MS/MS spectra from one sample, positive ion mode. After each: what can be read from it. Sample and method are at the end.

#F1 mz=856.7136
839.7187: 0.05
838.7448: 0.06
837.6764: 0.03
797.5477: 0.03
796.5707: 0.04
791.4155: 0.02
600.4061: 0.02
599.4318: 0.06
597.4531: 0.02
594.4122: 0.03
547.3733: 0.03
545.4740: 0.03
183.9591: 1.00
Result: Ion formula probably C50H99NO7P+. This scan alone may not settle the call. Some main peaks are unassigned, so the spectrum may be mixed. Elutes at 25.1 min.

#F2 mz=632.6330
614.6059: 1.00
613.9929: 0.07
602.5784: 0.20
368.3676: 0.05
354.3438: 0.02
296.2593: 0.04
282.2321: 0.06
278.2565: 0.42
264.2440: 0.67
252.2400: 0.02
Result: Ion formula probably C42H82NO2+. This scan alone may not settle the call. Some main peaks are unassigned, so the spectrum may be mixed. Elutes at 25.2 min.

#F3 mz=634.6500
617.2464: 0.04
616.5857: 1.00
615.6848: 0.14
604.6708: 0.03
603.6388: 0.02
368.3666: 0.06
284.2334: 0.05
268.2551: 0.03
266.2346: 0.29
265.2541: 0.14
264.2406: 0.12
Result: Composition C42H84NO2+; not identified further. This scan alone may not settle the call. Some main peaks are unassigned, so the spectrum may be mixed. Elutes at 25.2 min.

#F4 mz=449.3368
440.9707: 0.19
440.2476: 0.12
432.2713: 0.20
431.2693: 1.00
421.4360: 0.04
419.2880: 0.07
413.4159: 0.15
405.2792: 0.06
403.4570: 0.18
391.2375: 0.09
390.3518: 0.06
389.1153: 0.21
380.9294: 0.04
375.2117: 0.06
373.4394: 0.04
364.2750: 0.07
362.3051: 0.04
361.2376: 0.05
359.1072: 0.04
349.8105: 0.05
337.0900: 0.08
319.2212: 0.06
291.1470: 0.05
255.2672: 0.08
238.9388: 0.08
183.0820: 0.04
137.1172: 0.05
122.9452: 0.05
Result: Ion formula probably C26H45N2O4+. This scan alone may not settle the call. Some main peaks are unassigned, so the spectrum may be mixed. Elutes at 25.3 min.

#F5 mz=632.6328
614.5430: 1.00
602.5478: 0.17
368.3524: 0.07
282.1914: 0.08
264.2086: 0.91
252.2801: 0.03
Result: Composition C42H82NO2+; not identified further. This scan alone may not settle the call. Some main peaks are unassigned, so the spectrum may be mixed. Elutes at 25.3 min.

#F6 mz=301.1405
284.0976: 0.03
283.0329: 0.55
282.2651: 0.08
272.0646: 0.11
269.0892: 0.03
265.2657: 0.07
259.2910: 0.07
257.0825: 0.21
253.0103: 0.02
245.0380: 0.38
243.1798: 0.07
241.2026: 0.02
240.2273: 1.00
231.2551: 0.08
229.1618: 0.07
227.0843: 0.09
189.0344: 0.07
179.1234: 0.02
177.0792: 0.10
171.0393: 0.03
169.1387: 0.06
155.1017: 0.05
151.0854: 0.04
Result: Ion formula probably C16H22NaO4+. Some main peaks are unassigned, so the spectrum may be mixed. Elutes at 25.3 min.

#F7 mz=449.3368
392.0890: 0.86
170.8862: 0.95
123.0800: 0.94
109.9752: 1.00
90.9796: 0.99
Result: Ion formula probably C26H45N2O4+. This scan alone may not settle the call. Elutes at 25.4 min.

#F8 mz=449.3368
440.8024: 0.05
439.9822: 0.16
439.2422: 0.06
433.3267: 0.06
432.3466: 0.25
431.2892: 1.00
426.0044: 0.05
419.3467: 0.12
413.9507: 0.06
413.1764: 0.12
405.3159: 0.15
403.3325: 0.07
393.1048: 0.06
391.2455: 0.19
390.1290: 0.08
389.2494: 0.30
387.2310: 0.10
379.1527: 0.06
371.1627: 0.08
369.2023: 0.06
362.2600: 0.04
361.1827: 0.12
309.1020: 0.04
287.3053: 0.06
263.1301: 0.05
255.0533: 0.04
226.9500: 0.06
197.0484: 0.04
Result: Ion formula probably C26H45N2O4+. This scan alone may not settle the call. Some main peaks are unassigned, so the spectrum may be mixed. Elutes at 25.4 min.

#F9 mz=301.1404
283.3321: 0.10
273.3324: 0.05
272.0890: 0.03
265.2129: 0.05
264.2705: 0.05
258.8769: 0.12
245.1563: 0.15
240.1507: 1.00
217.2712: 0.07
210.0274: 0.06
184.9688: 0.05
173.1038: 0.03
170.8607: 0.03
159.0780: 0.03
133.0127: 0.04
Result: Ion formula probably C16H22NaO4+. This scan alone may not settle the call. Elutes at 25.5 min.

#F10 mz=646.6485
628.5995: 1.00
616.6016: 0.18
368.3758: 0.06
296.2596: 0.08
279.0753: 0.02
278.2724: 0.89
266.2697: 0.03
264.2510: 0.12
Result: Composition C43H84NO2+; not identified further. This scan alone may not settle the call. Some main peaks are unassigned, so the spectrum may be mixed. Elutes at 25.5 min.

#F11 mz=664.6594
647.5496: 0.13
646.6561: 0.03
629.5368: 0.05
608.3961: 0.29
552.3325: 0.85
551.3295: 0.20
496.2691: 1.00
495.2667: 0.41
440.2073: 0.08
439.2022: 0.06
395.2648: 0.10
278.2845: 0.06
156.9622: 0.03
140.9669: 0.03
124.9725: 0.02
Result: Ion formula probably C43H86NO3+. Some main peaks are unassigned, so the spectrum may be mixed. Elutes at 25.5 min.

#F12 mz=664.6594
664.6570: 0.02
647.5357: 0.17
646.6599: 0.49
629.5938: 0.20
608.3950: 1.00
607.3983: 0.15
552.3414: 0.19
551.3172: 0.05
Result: Ion formula probably C43H86NO3+. Some main peaks are unassigned, so the spectrum may be mixed. Elutes at 25.5 min.

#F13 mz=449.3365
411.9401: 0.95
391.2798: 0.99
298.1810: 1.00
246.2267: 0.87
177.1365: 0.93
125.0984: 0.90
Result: Ion formula probably C26H45N2O4+. This scan alone may not settle the call. Elutes at 25.5 min.

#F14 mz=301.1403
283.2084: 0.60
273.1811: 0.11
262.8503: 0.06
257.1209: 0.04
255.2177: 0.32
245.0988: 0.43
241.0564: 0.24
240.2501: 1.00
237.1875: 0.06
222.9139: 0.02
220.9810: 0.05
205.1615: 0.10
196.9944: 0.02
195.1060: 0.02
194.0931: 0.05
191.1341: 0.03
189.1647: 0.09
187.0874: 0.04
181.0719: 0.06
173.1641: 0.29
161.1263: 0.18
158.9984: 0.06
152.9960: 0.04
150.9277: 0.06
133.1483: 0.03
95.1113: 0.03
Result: Ion formula probably C16H22NaO4+. This scan alone may not settle the call. Some main peaks are unassigned, so the spectrum may be mixed. Elutes at 25.7 min.

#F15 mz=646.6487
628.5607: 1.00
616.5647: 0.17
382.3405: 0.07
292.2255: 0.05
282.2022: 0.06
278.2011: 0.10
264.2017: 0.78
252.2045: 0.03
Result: Composition C43H84NO2+; not identified further. This scan alone may not settle the call. Some main peaks are unassigned, so the spectrum may be mixed. Elutes at 25.7 min.

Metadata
Species: Homo sapiens
Instrument: LTQ Velos ETD
Clinical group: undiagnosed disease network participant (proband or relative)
Method: LC-MS/MS lipidomics, positive mode
Material: blood plasma
Project: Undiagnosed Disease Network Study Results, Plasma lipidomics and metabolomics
